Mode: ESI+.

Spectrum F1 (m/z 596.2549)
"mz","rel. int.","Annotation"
"107.086","197",""
"124.076","509","C7H10NO+"
"126.022","1511","C2H8NO3S+"
"159.117","243",""
"161.132","180",""
"180.102","10000","C10H14NO2+"
"181.105","1879",""
"182.108","284",""
"188.071","515","C11H10NO2+"
"199.148","239",""
"201.164","193",""
"205.097","260",""
"208.064","418","C7H14NO4S+"
"209.133","382",""
"213.164","242",""
"215.179","206",""
"227.143","383",""
"303.169","1969",""
"304.173","957",""
"305.181","531",""
"319.241","470","C24H31+"
"337.252","965","C24H33O+"
"338.256","302",""
"339.267","202",""
"462.267","1205",""
"463.270","395",""
"464.283","1292","C22H42NO9+"
"465.287","235",""
Best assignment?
Tentative composition C26H46NO10S2+. (p = 0.53). It comes off at 275 s.

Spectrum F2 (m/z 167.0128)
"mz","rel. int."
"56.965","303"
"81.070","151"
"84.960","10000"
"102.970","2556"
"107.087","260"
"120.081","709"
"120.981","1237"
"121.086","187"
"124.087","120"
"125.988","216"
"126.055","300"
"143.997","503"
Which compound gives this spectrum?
Reads as inorganic or metal-containing ion. (p = 0.80). It comes off at 279 s.

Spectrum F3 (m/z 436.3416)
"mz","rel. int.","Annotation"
"67.055","2625","C5H7+"
"81.071","2891","C6H9+"
"83.086","1322","C6H11+"
"93.071","1448","C7H9+"
"95.085","4939","C7H11+"
"107.087","3020","C8H11+"
"109.102","3147","C8H13+"
"121.103","3760",""
"123.118","1436","C9H15+"
"126.023","1453",""
"133.103","2627",""
"135.118","2695",""
"145.101","5859","C11H13+"
"147.119","3711",""
"149.025","1270",""
"149.134","2399","C11H17+"
"157.103","1346",""
"159.118","2471",""
"161.134","2612",""
"225.095","2417",""
"309.257","9097","C23H33+"
"310.266","2783","C23H34+•"
"337.257","3093",""
"355.264","6938","C24H35O2+"
"356.271","2866","C24H36O2+•"
"373.274","10000","C24H37O3+"
"374.283","3582","C24H38O3+•"
"391.293","3167",""
What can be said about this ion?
Ion C26H46NO4+, likely [M+NH4]+ of C26H42O4; structure open. Class: Steroids and steroid derivatives. (p = 0.87). It comes off at 287 s.
Chance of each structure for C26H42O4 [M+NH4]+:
- CCOC(=O)CCC(C)C1CCC2C3CCC4CC(O)CCC4(C)C3CC(=O)C12C (in silico): 0.13
- COC(=O)CCC(C)C1CCC2C3CCC4CC(OC)CCC4(C)C3CC(=O)C12C: 0.06
- other: 0.81

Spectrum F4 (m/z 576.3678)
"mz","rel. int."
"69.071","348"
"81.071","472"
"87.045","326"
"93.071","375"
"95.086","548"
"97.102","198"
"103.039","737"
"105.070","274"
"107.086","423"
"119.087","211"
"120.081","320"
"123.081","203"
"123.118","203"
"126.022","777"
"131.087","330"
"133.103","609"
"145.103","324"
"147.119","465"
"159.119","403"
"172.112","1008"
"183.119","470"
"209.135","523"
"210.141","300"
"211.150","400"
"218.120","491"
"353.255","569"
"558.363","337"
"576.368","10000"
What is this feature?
Fragments with one fitting formula: 172.112 C12H14N+, 131.087 C10H11+, 123.118 C9H15+, 123.081 C8H11O+, 120.081 C8H10N+, 119.087 C9H11+, 107.086 C8H11+, 105.070 C8H9+, 103.039 C4H7O3+, 97.102 C7H13+, 95.086 C7H11+, 93.071 C7H9+, 87.045 C4H7O2+, 81.071 C6H9+, 69.071 C5H9+. Commonly read as 120.081 (phenylalanine immonium), though other structures fit. It comes off at 283 s.

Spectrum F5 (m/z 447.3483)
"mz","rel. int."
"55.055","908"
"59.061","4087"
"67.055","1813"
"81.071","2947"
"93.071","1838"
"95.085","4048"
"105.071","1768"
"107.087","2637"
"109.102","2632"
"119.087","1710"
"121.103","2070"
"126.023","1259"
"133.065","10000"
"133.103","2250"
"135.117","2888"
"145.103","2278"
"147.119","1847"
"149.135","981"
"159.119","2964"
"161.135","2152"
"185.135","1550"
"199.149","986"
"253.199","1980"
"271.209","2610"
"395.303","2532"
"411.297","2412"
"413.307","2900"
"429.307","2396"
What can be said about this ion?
Tentative composition C28H47O4+. This scan alone may not settle the call. Some main peaks are unassigned, so the spectrum may be mixed. It comes off at 287 s.

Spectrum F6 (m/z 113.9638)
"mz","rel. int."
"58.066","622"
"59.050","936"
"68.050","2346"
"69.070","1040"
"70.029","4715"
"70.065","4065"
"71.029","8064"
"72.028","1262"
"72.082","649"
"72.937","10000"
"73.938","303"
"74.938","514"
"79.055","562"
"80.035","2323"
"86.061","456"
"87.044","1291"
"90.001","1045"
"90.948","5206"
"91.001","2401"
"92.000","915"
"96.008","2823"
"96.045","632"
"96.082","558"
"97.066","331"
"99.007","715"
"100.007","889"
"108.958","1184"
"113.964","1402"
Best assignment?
Probably not a sample metabolite as such: iron adduct ion, FeC2H4NO+. This scan alone may not settle the call. (p = 0.95). It comes off at 278 s.

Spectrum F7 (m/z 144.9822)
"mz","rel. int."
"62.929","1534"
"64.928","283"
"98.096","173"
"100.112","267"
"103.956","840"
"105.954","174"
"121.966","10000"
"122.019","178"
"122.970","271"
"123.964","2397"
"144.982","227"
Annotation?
Reads as inorganic or metal-containing ion. (p = 0.80). It comes off at 287 s.

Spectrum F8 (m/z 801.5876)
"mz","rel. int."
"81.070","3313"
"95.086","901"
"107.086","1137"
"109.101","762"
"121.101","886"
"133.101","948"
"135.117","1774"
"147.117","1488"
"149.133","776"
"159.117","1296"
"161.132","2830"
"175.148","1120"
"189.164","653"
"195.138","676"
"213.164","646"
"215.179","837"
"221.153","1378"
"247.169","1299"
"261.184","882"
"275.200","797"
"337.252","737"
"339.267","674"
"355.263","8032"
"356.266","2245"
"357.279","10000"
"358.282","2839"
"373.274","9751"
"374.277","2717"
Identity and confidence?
Fragments with one fitting formula: 161.132 C12H17+, 159.117 C12H15+, 149.133 C11H17+, 147.117 C11H15+, 135.117 C10H15+, 133.101 C10H13+, 121.101 C9H13+, 109.101 C8H13+, 107.086 C8H11+, 95.086 C7H11+, 81.070 C6H9+. It comes off at 273 s.

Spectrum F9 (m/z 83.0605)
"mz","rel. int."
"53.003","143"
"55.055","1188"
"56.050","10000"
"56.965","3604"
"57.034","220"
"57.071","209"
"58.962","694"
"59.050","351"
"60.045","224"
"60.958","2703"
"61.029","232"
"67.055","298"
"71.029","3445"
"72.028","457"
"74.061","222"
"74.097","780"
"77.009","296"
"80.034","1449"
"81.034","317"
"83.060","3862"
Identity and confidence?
The ion is C4H7N2+. This scan alone may not settle the call. It comes off at 277 s.

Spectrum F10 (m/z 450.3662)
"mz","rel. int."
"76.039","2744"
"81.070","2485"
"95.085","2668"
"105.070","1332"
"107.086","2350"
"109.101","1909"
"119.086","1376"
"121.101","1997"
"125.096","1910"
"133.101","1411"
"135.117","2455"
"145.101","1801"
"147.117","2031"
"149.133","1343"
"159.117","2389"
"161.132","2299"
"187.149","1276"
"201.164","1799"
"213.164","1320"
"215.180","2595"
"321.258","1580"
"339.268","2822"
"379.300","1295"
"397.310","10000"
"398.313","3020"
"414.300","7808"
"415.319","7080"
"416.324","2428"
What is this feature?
Fragments with one fitting formula: 161.132 C12H17+, 159.117 C12H15+, 149.133 C11H17+, 147.117 C11H15+, 145.101 C11H13+, 135.117 C10H15+, 133.101 C10H13+, 121.101 C9H13+, 119.086 C9H11+, 109.101 C8H13+, 107.086 C8H11+, 105.070 C8H9+, 95.085 C7H11+, 81.070 C6H9+, 76.039 C2H6NO2+. It comes off at 270 s.

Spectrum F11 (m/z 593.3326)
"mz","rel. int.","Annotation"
"124.076","890","C7H10NO+"
"166.086","100",""
"180.102","10000","C10H14NO2+"
"181.105","1072",""
"188.071","195",""
"205.097","115",""
"303.169","4673","C17H23N2O3+"
"304.173","939",""
"305.180","114",""
"343.165","225",""
"344.172","302",""
"468.249","244",""
Which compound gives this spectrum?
[M+H]+ of C33H44N4O6; best candidate, uncertain: Urobilinogen, CCC1=C(C)C(Cc2[nH]c(Cc3[nH]c(CC4NC(=O)C(C)=C4CC)c(C)c3CCC(=O)O)c(CCC(=O)O)c2C)NC1=O. Class: Tetrapyrroles and derivatives. (p = 0.65). It comes off at 276 s.
Chance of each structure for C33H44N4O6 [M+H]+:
- Urobilinogen, CCC1=C(C)C(Cc2[nH]c(Cc3[nH]c(CC4NC(=O)C(C)=C4CC)c(C)c3CCC(=O)O)c(CCC(=O)O)c2C)NC1=O: 0.65
- CCC1=C(C)C(Cc2[nH]c(Cc3[nH]c(CC4NC(=O)C(CC)=C4C)c(C)c3CCC(=O)O)c(CCC(=O)O)c2C)NC1=O: 0.06
- other: 0.29

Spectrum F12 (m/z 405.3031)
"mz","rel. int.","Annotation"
"67.055","1375","C5H7+"
"81.070","2825","C6H9+"
"93.071","2180","C7H9+"
"95.085","4382","C7H11+"
"105.071","1613",""
"107.087","2197","C8H11+"
"109.102","2010","C8H13+"
"115.075","1404","C6H11O2+"
"119.086","1702","C9H11+"
"121.101","2449","C9H13+"
"126.022","3650",""
"133.101","2678","C10H13+"
"135.119","2312",""
"145.101","1669","C11H13+"
"147.117","2932","C11H15+"
"149.096","2898","C10H13O+"
"149.133","1436","C11H17+"
"159.117","3181","C12H15+"
"161.135","2451",""
"199.151","1951",""
"213.164","2157","C16H21+"
"278.224","1766","C18H30O2+•"
"307.241","1384","C23H31+"
"335.237","3794","C24H31O+"
"353.247","10000","C24H33O2+"
"369.280","4604","C25H37O2+"
"371.258","6763","C24H35O3+"
"389.270","1902","C24H37O4+"
Best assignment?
Tentatively COC(=O)CCC(C)C1CCC2C3CC(=O)C4CC(O)CCC4(C)C3CCC12C or a related isomer (C25H40O4, [M+H]+). This scan alone may not settle the call. (p = 0.67). It comes off at 281 s.
Chance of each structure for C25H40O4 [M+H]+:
- COC(=O)CCC(C)C1CCC2C3C(=O)CC4CC(O)CCC4(C)C3CCC12C: 0.17
- COC(=O)CCC(C)C1CCC2C3CC(=O)C4CC(O)CCC4(C)C3CCC12C: 0.06
- other: 0.77

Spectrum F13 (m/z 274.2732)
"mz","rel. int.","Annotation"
"57.071","369","C4H9+"
"60.045","747","C2H6NO+"
"67.055","305","C5H7+"
"69.071","148","C5H9+"
"70.066","220","C4H8N+"
"71.086","303","C5H11+"
"81.070","581","C6H9+"
"83.086","247","C6H11+"
"88.077","582","C4H10NO+"
"93.071","286","C7H9+"
"95.086","790","C7H11+"
"97.102","162","C7H13+"
"106.086","609","C4H12NO2+"
"107.086","161","C8H11+"
"109.101","510","C8H13+"
"119.087","308",""
"121.103","315",""
"133.103","297",""
"145.103","141",""
"147.082","305",""
"147.119","353",""
"149.098","752",""
"149.135","315",""
"212.240","277",""
"229.161","154",""
"256.263","1185","C16H34NO+"
"257.272","284",""
"274.273","10000","C16H36NO2+ (precursor)"
What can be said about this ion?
Tentative composition C16H36NO2+. (p = 0.80). It comes off at 285 s.

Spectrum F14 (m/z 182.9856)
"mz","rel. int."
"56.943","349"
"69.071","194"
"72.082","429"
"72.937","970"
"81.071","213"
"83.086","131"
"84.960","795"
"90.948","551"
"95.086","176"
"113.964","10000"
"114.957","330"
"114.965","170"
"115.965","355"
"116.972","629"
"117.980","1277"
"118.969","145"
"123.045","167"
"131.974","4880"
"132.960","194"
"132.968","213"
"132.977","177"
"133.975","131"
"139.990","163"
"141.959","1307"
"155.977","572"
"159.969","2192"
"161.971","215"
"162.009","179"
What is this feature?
Reads as inorganic or metal-containing ion. (p = 0.80). It comes off at 276 s.

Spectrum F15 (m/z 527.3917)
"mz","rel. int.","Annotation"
"75.027","10000","C3H7S+"
"81.071","1509","C6H9+"
"92.054","3042","C3H10NS+"
"93.071","1044","C7H9+"
"95.086","1321","C7H11+"
"107.087","1223","C8H11+"
"109.102","1340","C8H13+"
"118.088","1138",""
"133.102","627","C10H13+"
"145.102","885","C11H13+"
"147.118","727",""
"159.119","1069",""
"171.118","837","C13H15+"
"174.097","1442",""
"197.081","5562","C10H13O4+"
"209.136","1222","C13H21S+"
"213.167","1349","C13H25S+"
"319.247","1395","C21H35S+"
"337.251","3682",""
"395.301","1111","C24H43O2S+"
"413.306","2277","C24H45O3S+"
"428.298","9038","C27H42NOS+"
"429.301","3958",""
"446.308","4880","C27H44NO2S+"
"447.319","1350","C27H45NO2S+•"
"464.328","966",""
"482.331","2554","C27H48NO4S+"
"483.336","878",""
Annotation?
Ion C29H55N2O4S+, likely [M+NH4]+ of C29H51NO4S; structure open. Class: Steroids and steroid derivatives. (p = 0.71). It comes off at 271 s.

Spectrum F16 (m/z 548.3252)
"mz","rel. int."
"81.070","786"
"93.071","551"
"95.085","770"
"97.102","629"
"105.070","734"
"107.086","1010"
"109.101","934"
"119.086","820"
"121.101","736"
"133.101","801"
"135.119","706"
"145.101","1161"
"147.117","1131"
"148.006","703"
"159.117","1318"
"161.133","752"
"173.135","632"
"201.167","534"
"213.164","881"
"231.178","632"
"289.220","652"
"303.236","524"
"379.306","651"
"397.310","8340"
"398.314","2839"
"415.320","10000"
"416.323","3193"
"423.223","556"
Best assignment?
Ion C27H50NO8S+, likely [M+NH4]+ of C27H46O8S; structure open. It comes off at 275 s.

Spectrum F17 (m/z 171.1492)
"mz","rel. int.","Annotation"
"55.055","695","C4H7+"
"60.045","137",""
"67.055","200",""
"69.071","365","C5H9+"
"72.045","5981","C3H6NO+"
"83.086","1667","C6H11+"
"86.097","250",""
"88.953","457",""
"89.071","9121","C3H9N2O+"
"90.075","143",""
"90.904","133",""
"93.071","128",""
"97.102","175",""
"99.004","173",""
"100.113","173",""
"109.102","115",""
"111.045","153",""
"122.020","2197",""
"125.963","133",""
"126.092","159",""
"126.128","96",""
"130.968","551",""
"131.087","92",""
"132.005","585",""
"148.977","1104",""
"150.014","2847",""
"153.093","98",""
"171.149","10000","C9H19N2O+ (precursor)"
Identity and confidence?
[M+H]+ of C9H18N2O; best candidate, uncertain: 3-Cyclohexyl-1,1-dimethylurea, CN(C)C(=O)NC1CCCCC1. Class: Organic carbonic acids and derivatives. (p = 0.63). It comes off at 276 s.
Chance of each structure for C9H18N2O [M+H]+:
- 3-Cyclohexyl-1,1-dimethylurea, CN(C)C(=O)NC1CCCCC1: 0.63
- other: 0.37

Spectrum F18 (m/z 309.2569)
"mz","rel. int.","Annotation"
"67.054","353","C5H7+"
"69.070","319","C5H9+"
"81.070","939","C6H9+"
"83.086","497","C6H11+"
"91.054","303","C7H7+"
"93.071","604","C7H9+"
"95.085","837","C7H11+"
"105.070","427","C8H9+"
"107.085","875","C8H11+"
"109.101","619","C8H13+"
"119.086","428","C9H11+"
"121.029","311",""
"121.103","531",""
"133.103","342",""
"135.117","289","C10H15+"
"145.101","4927","C11H13+"
"146.107","586",""
"147.117","913","C11H15+"
"149.132","1970","C11H17+"
"159.119","538",""
"161.132","803","C12H17+"
"199.148","938","C15H19+"
"201.164","1161","C15H21+"
"213.167","746",""
"215.179","959","C16H23+"
"227.183","693",""
"274.092","324",""
"309.257","10000","C23H33+ (precursor)"
What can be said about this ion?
Tentative composition C23H33+. (p = 0.58). It comes off at 289 s.

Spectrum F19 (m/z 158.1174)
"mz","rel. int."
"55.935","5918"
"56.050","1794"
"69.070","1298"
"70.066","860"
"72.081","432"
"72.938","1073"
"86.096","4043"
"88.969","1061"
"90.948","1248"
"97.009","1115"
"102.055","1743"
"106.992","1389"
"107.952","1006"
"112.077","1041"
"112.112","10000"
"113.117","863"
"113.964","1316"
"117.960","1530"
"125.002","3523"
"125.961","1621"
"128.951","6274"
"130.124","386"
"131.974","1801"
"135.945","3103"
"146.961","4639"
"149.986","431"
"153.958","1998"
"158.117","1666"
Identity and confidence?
Ion C8H16NO2+, likely [M+H]+ of C8H15NO2; structure open. Some main peaks are unassigned, so the spectrum may be mixed. It comes off at 283 s.

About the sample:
Species: Mus musculus
Acquired on: Q-Exactive
Preparation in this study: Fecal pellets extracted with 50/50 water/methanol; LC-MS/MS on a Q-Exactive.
Sample: dose: 4 weeks; extract: 50/50 water/methanol; setting: On counter; treatment: room air control; genotype: LDLR knockout; latitude and longitude as deposited: 32.84 N, 117.26 W; medium: high-fat diet; time: collection 5; material: feces; cage: 12
Study: Mouse Fecal Metabolites
MassIVE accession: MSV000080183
